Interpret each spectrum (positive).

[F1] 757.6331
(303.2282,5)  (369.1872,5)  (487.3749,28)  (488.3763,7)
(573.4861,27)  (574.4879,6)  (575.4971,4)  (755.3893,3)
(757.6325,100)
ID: Tentative composition C48H85O6+. A better scan would help confirm this. (p = 0.80). Retention 10.8 min.
Assigned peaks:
  m/z 757.6325 C48H85O6+ precursor
  m/z 575.4971 C37H67O4+
  m/z 573.4861 C37H65O4+
  m/z 487.3749 C31H51O4+
  m/z 303.2282 C20H31O2+

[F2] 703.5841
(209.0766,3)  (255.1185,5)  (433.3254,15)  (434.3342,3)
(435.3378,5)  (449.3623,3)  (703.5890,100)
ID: Formula candidates: C42H80NaO6+ (100% of fragment height). Retention 10.9 min.

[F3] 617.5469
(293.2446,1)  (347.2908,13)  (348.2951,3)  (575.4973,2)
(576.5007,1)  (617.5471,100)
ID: Tentatively CCCCCCCCCCCCCCCCCCCC(OC(=O)CCCCCCCCCCCCCCCC)C(=O)O or a related isomer (C38H74O4, [M+Na]+). Likely class: Fatty Acyls. (p = 0.66). Retention 11.0 min.
Assigned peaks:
  m/z 617.5471 C38H74NaO4+ precursor
  m/z 575.4973 C35H68NaO4+ (C3H6 lost)
  m/z 347.2908 C21H40NaO2+
Chance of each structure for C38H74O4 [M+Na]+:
  0.19 CCCCCCCCCCCCCCCCCCCC(OC(=O)CCCCCCCCCCCCCCCC)C(=O)O
  0.19 9-heptadecanoyloxyhenicosanoic acid, CCCCCCCCCCCCCCCCC(=O)OC(CCCCCCCCCCCC)CCCCCCCC(=O)O
  0.62 something else

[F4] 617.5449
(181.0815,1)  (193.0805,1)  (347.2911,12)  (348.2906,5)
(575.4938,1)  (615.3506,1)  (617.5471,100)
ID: Tentatively CCCCCCCCCCCCCCCCCCCC(OC(=O)CCCCCCCCCCCCCCCC)C(=O)O or a related isomer (C38H74O4, [M+Na]+). A better scan would help confirm this. (p = 0.61). Retention 11.0 min.
Assigned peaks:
  m/z 617.5471 C38H74NaO4+ precursor
  m/z 575.4938 C35H68NaO4+ (C3H6 lost)
  m/z 347.2911 C21H40NaO2+
  m/z 193.0805 C9H14NaO3+
  m/z 181.0815 C8H14NaO3+
Chance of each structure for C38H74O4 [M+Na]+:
  0.27 CCCCCCCCCCCCCCCCCCCC(OC(=O)CCCCCCCCCCCCCCCC)C(=O)O
  0.20 9-heptadecanoyloxyhenicosanoic acid, CCCCCCCCCCCCCCCCC(=O)OC(CCCCCCCCCCCC)CCCCCCCC(=O)O
  0.53 something else

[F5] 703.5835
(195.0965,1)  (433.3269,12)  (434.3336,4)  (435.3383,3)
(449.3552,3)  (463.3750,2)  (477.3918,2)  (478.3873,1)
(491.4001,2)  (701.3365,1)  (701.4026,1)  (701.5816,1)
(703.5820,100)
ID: Tentative composition C42H80NaO6+. Retention 11.0 min.
Assigned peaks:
  m/z 703.5820 C42H80NaO6+ precursor
  m/z 491.4001 C29H56NaO4+
  m/z 435.3383 C25H48NaO4+
  m/z 433.3269 C25H46NaO4+
  m/z 195.0965 C9H16NaO3+

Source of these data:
Instrument: maXis
Sample metadata: material: synthetic acyl ester mixture with fatty acid C17:0; run type: standard; method: LC-MS/MS, maXis Q-ToF, positive mode
Study: Synthetic mixtures of acyl esters
Keywords: acyl esters, lipid
